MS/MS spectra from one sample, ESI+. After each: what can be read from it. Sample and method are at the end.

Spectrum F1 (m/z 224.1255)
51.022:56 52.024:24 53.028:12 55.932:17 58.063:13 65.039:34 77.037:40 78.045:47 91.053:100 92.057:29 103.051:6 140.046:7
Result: Best ion formula, uncertain: C12H18NO3+. This scan alone may not settle the call. Eluted at 7 s.
Annotated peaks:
  m/z 91.053 C7H7+
  m/z 77.037 C6H5+
  m/z 65.039 C5H5+
  m/z 58.063 C3H8N+
  m/z 51.022 C4H3+

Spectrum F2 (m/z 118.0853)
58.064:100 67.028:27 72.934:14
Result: The ion is C5H12NO2+. Eluted at 14 s.
Annotated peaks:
  m/z 58.064 C3H8N+

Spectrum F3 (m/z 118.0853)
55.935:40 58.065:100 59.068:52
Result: Best ion formula, uncertain: C5H12NO2+. Eluted at 17 s.
Annotated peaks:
  m/z 58.065 C3H8N+

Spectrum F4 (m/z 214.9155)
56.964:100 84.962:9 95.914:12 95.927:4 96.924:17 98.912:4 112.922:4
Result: Reads as inorganic or metal-containing ion. Eluted at 18 s.

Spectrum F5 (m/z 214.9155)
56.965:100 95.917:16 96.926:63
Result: Reads as inorganic or metal-containing ion. Eluted at 18 s.

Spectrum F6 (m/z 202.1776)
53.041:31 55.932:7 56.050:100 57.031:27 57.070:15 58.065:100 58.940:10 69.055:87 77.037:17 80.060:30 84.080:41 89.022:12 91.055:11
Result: Best ion formula, uncertain: C11H24NO2+. This scan alone may not settle the call. Eluted at 28 s.
Annotated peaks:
  m/z 91.055 C7H7+
  m/z 84.080 C5H10N+
  m/z 77.037 C6H5+
  m/z 58.065 C3H8N+
  m/z 57.070 C4H9+
  m/z 56.050 C3H6N+
Chance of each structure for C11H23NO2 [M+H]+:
  4-Hydroxy-1-(2-hydroxyethyl)-2,2,6,6-tetramethylpiperidine, CC1(C)CC(O)CC(C)(C)N1CCO, p=15%
  other, p=85%

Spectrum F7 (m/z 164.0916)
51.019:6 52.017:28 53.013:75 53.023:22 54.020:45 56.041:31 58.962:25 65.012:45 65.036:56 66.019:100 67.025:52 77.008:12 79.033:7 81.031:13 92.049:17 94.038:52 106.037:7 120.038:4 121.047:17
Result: Ion C7H10N5+, likely [M+H]+ of C7H9N5; structure open. Eluted at 31 s.
Annotated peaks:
  m/z 94.038 C4H4N3+
  m/z 53.013 C2HN2+
  m/z 52.017 C3H2N+
Chance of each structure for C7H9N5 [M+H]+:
  6-dimethylaminopurine, CN(C)c1ncnc2nc[nH]c12, p=39%
  other, p=61%

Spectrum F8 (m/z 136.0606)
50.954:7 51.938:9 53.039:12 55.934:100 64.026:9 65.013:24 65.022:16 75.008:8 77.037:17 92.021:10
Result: The ion is C5H6N5+. This scan alone may not settle the call. Much of the strong signal is not assigned to this ion. Eluted at 31 s.

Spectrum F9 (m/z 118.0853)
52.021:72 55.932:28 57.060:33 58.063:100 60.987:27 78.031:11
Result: The ion is C5H12NO2+. This scan alone may not settle the call. Much of the strong signal is not assigned to this ion. Eluted at 31 s.

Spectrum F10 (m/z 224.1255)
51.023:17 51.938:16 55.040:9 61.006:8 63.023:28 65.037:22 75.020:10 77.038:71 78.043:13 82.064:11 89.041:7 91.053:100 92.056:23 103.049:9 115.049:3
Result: The ion is C12H18NO3+. This scan alone may not settle the call. Eluted at 36 s.
Annotated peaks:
  m/z 91.053 C7H7+
  m/z 82.064 C5H8N+
  m/z 77.038 C6H5+
  m/z 63.023 C5H3+
  m/z 51.023 C4H3+

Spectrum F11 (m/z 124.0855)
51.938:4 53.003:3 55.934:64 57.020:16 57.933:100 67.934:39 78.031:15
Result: Reads as inorganic or metal-containing ion. Eluted at 49 s.

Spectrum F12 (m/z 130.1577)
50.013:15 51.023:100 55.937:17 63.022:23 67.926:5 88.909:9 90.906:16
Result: The ion is C8H20N+. This scan alone may not settle the call. Eluted at 55 s.

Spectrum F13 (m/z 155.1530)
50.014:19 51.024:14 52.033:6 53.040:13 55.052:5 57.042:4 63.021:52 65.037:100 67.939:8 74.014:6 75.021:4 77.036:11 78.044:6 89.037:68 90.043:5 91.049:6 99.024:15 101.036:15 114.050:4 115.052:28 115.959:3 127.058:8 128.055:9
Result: The ion is C9H19N2+. This scan alone may not settle the call. Much of the strong signal is not assigned to this ion. Eluted at 55 s.

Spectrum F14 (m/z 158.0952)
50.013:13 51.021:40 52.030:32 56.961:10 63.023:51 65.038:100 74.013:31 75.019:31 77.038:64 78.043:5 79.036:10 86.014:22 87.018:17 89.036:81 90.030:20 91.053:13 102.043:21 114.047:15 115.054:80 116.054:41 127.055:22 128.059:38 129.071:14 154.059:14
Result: Fragments with one fitting formula: 115.054 C9H7+, 63.023 C5H3+. Eluted at 55 s.

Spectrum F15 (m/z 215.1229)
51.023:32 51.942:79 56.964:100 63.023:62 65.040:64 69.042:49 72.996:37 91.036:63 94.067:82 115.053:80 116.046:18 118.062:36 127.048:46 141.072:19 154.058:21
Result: Fragments with one fitting formula: 65.040 C5H5+, 51.023 C4H3+. Eluted at 60 s.

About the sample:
Species: Antarctic bacteria
Acquired on: Agilent QTOF
Run details: treatment: lipopolysaccharide (LPS); medium: ES
Dataset: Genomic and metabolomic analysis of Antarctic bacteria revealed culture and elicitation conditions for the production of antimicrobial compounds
